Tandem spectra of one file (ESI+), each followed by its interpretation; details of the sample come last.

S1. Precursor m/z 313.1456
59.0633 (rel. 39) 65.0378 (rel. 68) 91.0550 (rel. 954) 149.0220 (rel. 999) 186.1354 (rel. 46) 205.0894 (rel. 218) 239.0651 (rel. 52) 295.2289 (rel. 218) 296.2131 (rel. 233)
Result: Composition C19H21O4+; not identified further. A better scan would help confirm this. Observed at 5.2 min.

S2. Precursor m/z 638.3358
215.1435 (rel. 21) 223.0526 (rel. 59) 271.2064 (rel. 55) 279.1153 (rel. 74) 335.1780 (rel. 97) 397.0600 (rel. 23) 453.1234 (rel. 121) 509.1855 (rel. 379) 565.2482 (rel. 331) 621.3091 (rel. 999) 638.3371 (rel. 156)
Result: Best ion formula, uncertain: C33H54NO7P2+. Observed at 4.9 min.
Peak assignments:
271.2064: C19H27O+
453.1234: C21H27O7P2+
509.1855: C25H35O7P2+
565.2482: C29H43O7P2+ (C4H11N lost)
621.3091: C33H51O7P2+ (NH3 lost)
638.3371: C33H54NO7P2+ (precursor)
Chance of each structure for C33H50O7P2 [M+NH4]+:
CC(C)(C)c1ccc(OP2OCC3(CO2)COP(=O)(Oc2ccc(C(C)(C)C)cc2C(C)(C)C)OC3)c(C(C)(C)C)c1 39%
other 61%

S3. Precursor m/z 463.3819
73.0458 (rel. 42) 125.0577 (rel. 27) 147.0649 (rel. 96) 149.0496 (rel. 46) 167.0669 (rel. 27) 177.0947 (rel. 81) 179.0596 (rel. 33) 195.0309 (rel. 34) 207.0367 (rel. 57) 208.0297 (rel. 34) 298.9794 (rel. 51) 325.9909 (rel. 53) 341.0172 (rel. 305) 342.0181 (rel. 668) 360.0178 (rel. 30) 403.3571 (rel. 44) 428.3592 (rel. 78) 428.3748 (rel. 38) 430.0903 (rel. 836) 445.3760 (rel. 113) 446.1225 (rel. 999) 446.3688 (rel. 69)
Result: Best ion formula, uncertain: C29H51O4+. A better scan would help confirm this. Some main peaks are unassigned, so the spectrum may be mixed. Observed at 5.0 min.

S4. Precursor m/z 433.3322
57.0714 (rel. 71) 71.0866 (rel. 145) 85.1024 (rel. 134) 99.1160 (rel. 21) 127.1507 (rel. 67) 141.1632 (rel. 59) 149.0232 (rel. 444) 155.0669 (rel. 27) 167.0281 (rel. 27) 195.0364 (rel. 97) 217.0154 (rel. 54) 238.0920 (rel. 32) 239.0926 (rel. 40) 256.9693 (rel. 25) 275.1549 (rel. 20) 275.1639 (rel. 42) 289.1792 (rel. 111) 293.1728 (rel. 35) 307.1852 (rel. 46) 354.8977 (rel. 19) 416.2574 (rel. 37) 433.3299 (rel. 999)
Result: Ion C27H45O4+, likely [M+H]+ of C27H44O4; structure open. Likely class: Benzene and substituted derivatives. Observed at 5.2 min.
Peak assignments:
71.0866: C5H11+
85.1024: C6H13+
99.1160: C7H15+
141.1632: C10H21+
149.0232: C8H5O3+
275.1639: C17H23O3+
289.1792: C18H25O3+
293.1728: C17H25O4+
433.3299: C27H45O4+ (precursor)
Chance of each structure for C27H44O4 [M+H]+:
2-O-decyl 1-O-nonyl benzene-1,2-dicarboxylate, CCCCCCCCCCOC(=O)c1ccccc1C(=O)OCCCCCCCCC 30%
CC(C)CCCCCCCOC(=O)c1ccccc1C(=O)OCCCCCCC(C)C 3%
CC(CCCOC(=O)c1ccccc1C(=O)OCCC(C)CC(C)(C)C)CC(C)(C)C (in silico) 3%
other 64%

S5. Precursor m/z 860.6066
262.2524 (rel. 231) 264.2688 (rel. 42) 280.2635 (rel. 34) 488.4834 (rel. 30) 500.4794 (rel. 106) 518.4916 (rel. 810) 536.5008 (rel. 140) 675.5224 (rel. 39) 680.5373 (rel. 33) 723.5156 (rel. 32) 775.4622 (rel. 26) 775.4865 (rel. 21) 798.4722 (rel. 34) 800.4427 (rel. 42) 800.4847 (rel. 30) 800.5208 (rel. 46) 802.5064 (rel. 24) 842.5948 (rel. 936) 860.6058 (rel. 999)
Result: Tentatively the lipid Hex2Cer 34:2;O2 (C46H85NO13, [M+H]+). Observed at 5.4 min.
Peak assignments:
262.2524: C18H32N+
264.2688: C18H34N+
518.4916: C34H64NO2+
536.5008: C34H66NO3+
842.5948: C46H84NO12+ (H2O lost)
860.6058: C46H86NO13+ (precursor)

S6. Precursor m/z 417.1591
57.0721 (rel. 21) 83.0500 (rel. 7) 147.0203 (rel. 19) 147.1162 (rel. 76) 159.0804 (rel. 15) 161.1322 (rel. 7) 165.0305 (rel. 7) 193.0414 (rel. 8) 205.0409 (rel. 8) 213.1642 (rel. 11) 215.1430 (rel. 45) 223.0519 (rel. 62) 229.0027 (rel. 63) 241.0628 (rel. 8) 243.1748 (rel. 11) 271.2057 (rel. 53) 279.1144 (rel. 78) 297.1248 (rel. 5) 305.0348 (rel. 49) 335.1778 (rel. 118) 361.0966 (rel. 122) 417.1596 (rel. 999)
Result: [M+H]+ of C19H30O6P2, probably CC(C)(C)c1ccc(OP2OCC3(COP(O)OC3)CO2)c(C(C)(C)C)c1. Likely class: Benzene and substituted derivatives. Observed at 4.7 min.
Peak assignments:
83.0500: C5H7O+
147.0203: C5H8O3P+
147.1162: C11H15+
159.0804: C11H11O+
161.1322: C12H17+
213.1642: C16H21+
215.1430: C15H19O+
223.0519: C11H12O3P+
229.0027: C5H11O6P2+ (piece *OP1OCC2(COP(O)OC2)CO1)
243.1748: C17H23O+
305.0348: C11H15O6P2+
335.1778: C19H28O3P+ (H3O3P lost)
361.0966: C15H23O6P2+ (C4H8 lost)
417.1596: C19H31O6P2+ (precursor)
Chance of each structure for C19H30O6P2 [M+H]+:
CC(C)(C)c1ccc(OP2OCC3(COP(O)OC3)CO2)c(C(C)(C)C)c1 79%
other 21%

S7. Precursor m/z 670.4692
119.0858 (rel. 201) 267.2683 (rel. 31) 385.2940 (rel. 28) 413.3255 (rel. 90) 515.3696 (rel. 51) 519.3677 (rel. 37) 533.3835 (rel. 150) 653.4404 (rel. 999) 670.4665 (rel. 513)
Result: Ion C40H64NO7+, likely [M+NH4]+ of C40H60O7; structure open. Observed at 5.5 min.
Peak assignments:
119.0858: C9H11+
413.3255: C24H45O5+
515.3696: C32H51O5+
533.3835: C32H53O6+
653.4404: C40H61O7+ (NH3 lost)
670.4665: C40H64NO7+ (precursor)
Chance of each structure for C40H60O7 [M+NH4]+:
CCCCCCCCCCCCCCCCCC(=O)OCC(O)C1OC(c2ccc(C)cc2)OC2COC(c3ccc(C)cc3)OC21 30%
CCCCCCCCCCCCCCCCCC(=O)OCC(O)C1OC(c2ccc(C)c(C)c2)OC2COC(c3ccccc3)OC21 (in silico) 3%
CCCCCCCCCCCCCCCC(=O)OCC(O)C1OC(c2ccc(CC)cc2)OC2COC(c3ccc(CC)cc3)OC21 (in silico) 3%
other 64%

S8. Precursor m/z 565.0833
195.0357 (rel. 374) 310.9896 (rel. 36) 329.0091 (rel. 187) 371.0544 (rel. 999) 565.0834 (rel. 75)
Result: Tentative formulas, best first: C16H27N2O16P2+ 0.20. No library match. Observed at 5.3 min.

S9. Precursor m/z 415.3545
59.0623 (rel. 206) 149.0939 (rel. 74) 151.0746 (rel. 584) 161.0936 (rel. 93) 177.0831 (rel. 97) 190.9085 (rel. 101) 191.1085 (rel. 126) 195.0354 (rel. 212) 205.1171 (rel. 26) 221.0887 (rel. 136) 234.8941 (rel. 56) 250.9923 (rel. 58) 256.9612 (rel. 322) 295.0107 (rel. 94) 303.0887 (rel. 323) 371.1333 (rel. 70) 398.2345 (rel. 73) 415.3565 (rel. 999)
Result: Composition C28H47O2+; not identified further. A better scan would help confirm this. Observed at 5.0 min.

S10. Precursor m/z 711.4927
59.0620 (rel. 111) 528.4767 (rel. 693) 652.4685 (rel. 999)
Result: Best ion formula, uncertain: C42H67N2O7+. This ion alone may not settle the call. Observed at 5.6 min.
Peak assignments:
528.4767: C35H62NO2+

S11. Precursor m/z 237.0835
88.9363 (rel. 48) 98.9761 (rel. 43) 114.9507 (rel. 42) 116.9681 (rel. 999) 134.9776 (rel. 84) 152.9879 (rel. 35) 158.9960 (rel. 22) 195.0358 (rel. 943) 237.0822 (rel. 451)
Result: Likely calcium adduct ion: CaC8H21O3S+. Observed at 5.2 min.

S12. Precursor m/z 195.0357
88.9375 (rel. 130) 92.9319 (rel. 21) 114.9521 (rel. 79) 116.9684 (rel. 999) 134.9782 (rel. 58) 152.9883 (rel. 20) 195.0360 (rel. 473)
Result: Likely inorganic or metal-containing ion. Observed at 5.3 min.

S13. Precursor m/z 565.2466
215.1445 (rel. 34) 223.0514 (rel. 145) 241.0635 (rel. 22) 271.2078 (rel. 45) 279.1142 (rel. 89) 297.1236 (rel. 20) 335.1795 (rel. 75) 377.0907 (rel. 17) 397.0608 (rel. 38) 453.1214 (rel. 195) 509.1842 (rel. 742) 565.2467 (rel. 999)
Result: Best ion formula, uncertain: C29H43O7P2+. Observed at 4.8 min.
Peak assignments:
215.1445: C15H19O+
271.2078: C19H27O+
397.0608: C17H19O7P2+
453.1214: C21H27O7P2+
509.1842: C25H35O7P2+ (C4H8 lost)
565.2467: C29H43O7P2+ (precursor)

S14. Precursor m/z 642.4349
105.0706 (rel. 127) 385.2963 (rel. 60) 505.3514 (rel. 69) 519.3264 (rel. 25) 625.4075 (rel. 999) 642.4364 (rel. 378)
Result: Best ion formula, uncertain: C38H60NO7+. Observed at 5.0 min.
Peak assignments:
105.0706: C8H9+
385.2963: C22H41O5+
505.3514: C30H49O6+
625.4075: C38H57O7+ (NH3 lost)
642.4364: C38H60NO7+ (precursor)
Chance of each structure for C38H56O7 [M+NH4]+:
CCCCCCCCCCCCCCCC(=O)OCC(O)C1OC(c2ccc(C)cc2)OC2COC(c3ccc(C)cc3)OC21 (in silico) 10%
other 90%

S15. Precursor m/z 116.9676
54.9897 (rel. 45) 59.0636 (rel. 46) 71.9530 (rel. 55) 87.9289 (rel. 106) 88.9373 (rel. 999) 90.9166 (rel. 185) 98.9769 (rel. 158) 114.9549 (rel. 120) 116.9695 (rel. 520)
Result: Likely inorganic or metal-containing ion. Observed at 5.1 min.

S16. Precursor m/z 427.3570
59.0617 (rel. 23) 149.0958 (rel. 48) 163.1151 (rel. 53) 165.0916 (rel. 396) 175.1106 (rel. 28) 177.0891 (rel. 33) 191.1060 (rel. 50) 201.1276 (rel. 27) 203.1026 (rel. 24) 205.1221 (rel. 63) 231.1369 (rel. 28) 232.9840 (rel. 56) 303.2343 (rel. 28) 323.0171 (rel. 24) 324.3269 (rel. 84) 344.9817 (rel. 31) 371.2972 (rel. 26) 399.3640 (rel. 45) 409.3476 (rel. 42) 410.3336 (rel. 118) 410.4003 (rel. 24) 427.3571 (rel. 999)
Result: Best ion formula, uncertain: C29H47O2+. Observed at 5.0 min.
Peak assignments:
149.0958: C10H13O+
165.0916: C10H13O2+
175.1106: C12H15O+
191.1060: C12H15O2+
201.1276: C14H17O+
205.1221: C13H17O2+
231.1369: C15H19O2+
303.2343: C20H31O2+
371.2972: C25H39O2+ (C4H8 lost)
399.3640: C28H47O+ (CO lost)
409.3476: C29H45O+ (H2O lost)
427.3571: C29H47O2+ (precursor)
Chance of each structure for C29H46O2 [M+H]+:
CC(C)=CCCC(C)=CCCC(C)CCCC1(C)CCc2c(C)c(O)c(C)c(C)c2O1 47%
C=CC(C(C)CCC=C(C)CCCC(C)C)C1(C)CCc2c(C)c(O)c(C)c(C)c2O1 4%
other 49%

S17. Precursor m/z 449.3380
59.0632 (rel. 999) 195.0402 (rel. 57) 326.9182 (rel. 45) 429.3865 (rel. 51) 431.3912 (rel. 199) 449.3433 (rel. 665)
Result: Best ion formula, uncertain: C29H46NaO2+. This ion alone may not settle the call. Observed at 5.2 min.

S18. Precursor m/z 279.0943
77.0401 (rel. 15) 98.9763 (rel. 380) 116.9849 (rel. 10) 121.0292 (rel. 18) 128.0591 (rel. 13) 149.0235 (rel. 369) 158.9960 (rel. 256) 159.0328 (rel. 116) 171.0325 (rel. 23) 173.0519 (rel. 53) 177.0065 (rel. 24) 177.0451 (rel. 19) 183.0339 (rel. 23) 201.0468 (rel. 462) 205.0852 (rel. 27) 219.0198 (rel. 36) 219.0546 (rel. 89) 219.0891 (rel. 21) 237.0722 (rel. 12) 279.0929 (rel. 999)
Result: Triphenylphosphine oxide, O=P(c1ccccc1)(c1ccccc1)c1ccccc1 or a close isomer (C18H15OP, [M+H]+). Observed at 5.1 min.

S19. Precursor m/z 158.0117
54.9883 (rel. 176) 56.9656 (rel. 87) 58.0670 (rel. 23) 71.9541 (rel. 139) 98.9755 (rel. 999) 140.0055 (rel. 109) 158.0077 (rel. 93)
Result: Likely inorganic or metal-containing ion. Observed at 5.2 min.

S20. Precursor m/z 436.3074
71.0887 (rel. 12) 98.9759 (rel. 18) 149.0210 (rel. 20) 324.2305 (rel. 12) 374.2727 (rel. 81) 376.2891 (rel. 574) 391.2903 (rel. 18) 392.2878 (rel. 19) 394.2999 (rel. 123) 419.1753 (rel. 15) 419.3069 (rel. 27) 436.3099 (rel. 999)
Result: Precursor loses C2H2O to 394.2999, C2H4O2 to 376.2891. Formula: undetermined. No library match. Observed at 4.6 min.

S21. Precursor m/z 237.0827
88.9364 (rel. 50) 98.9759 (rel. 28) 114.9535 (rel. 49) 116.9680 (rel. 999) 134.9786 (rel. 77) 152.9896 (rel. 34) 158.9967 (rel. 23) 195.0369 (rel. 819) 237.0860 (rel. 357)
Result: Likely calcium adduct ion: CaC8H21O3S+. Observed at 5.6 min.

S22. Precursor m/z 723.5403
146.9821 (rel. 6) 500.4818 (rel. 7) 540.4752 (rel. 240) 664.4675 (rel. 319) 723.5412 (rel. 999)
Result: Tentatively the lipid SM 34:2;O2 (C39H77N2O6P, [M+Na]+). Observed at 5.4 min.
Peak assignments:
664.4675: C36H68NNaO6P+ (C3H9N lost)
723.5412: C39H77N2NaO6P+ (precursor)

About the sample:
Sample origin: Homo sapiens
Clinical group: bipolar disorder
Method: positive mode QTOF
Material: fasted plasma
Project: Metabolomics Workbench ST000664 - GNPS - Nutritional Psychiatric Illness Studies
Tags: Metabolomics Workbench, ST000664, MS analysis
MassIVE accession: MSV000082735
